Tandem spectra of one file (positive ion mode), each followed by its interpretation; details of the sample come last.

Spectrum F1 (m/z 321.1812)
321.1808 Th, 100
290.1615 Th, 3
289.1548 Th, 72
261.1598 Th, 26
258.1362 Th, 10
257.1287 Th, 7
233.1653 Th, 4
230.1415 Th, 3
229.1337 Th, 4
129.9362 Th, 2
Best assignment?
Assigned ions: 289.1548 C16H21N2O3+, 261.1598 C15H21N2O2+, 257.1287 C15H17N2O2+, 233.1653 C14H21N2O+, 229.1337 C14H17N2O+. Ion formula probably C17H25N2O4+. RT 2.4 min.

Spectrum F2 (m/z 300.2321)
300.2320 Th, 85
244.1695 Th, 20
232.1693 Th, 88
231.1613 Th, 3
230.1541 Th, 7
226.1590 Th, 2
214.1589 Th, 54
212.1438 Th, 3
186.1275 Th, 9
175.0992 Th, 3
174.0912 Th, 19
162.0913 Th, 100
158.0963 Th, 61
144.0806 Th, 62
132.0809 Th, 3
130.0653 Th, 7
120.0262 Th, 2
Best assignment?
Fragment formulas: 232.1693 C15H22NO+, 162.0913 C10H12NO+, 144.0806 C10H10N+. C20H30NO+; most likely C20H29NO as [M+H]+. No structure assigned. RT 5.1 min.

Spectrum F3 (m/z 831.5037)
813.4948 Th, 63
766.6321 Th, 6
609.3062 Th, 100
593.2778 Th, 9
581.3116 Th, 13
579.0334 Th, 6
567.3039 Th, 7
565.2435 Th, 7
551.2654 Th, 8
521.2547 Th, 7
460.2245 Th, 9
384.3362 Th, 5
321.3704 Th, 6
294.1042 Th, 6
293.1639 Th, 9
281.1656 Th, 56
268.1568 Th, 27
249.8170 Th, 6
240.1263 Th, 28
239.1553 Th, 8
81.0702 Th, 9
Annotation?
Precursor loses H2O to 813.4948. By mass alone: 81.0702 C6H9+. RT 8.9 min.

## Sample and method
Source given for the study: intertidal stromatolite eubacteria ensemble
MS platform: Q Exactive
Preparation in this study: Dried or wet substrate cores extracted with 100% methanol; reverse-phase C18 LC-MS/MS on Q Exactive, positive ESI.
Setting: Lower of pool
Time: day 1
Core depth: middle
Material: stromatolite substrate core
Extract: methanol (100%)
Method: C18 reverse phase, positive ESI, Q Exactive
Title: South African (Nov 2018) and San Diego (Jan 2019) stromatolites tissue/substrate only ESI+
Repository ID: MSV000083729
